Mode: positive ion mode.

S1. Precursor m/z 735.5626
81.070:18[C6H9+] 83.085:8[C6H11+] 95.085:14[C7H11+] 97.101:10[C7H13+] 109.101:11[C8H13+] 429.654:9 592.538:28 593.543:57 594.544:100[C37H72NO4+] 661.602:8
Assignment: Ion formula probably C39H80N2O8P+. This ion alone may not settle the call. Elutes at 876 s. Collision energy 30.

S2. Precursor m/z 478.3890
88.112:100[C5H14N+] 98.830:9 108.233:10 121.046:9
Assignment: Ion formula probably C29H52NO4+. This scan alone may not settle the call. The spectrum may be mixed. Elutes at 876 s. Collision energy 30.

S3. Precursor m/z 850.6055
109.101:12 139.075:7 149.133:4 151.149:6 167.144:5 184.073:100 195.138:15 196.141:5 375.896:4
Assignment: Fragments with one fitting formula: 139.075 C8H11O2+, 109.101 C8H13+. Elutes at 876 s. Collision energy 30.

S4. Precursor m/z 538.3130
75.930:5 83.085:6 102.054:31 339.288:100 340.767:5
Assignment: Formula candidates: C25H49NO9P+ 0.42. Fragments with one fitting formula: 102.054 C4H8NO2+, 83.085 C6H11+. Elutes at 877 s. Collision energy 30.

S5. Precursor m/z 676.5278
80.881:12 112.935:13 299.257:100[C18H35O3+] 572.790:15
Assignment: Ion formula probably C37H75NO7P+. Elutes at 877 s. Collision energy 30.

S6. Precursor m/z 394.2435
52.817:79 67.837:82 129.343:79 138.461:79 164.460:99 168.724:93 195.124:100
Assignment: Ion formula probably C18H36NO8+. This ion alone may not settle the call. Much of the strong signal is not assigned to this ion. The spectrum may be mixed. Elutes at 877 s. Collision energy 30.

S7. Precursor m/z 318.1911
69.506:40 85.456:44 99.044:100[C5H7O2+] 157.086:48[C8H13O3+] 216.134:49
Assignment: Ion formula probably C15H28NO6+. Elutes at 877 s. Collision energy 30.

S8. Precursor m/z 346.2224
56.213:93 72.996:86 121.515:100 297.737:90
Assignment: Ion formula probably C17H32NO6+. This scan alone may not settle the call. Much of the strong signal is not assigned to this ion. Elutes at 877 s. Collision energy 30.

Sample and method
Organism: Caenorhabditis elegans
Instrument: Thermo Orbitrap ID-X Tribrid
Material: whole worms (day 1 adults)
Method: positive mode lipidomics, C18
Time: day 1 adult
Genotype: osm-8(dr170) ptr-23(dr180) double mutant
Medium: NGM plates with OP50, 51 mM NaCl
Sample: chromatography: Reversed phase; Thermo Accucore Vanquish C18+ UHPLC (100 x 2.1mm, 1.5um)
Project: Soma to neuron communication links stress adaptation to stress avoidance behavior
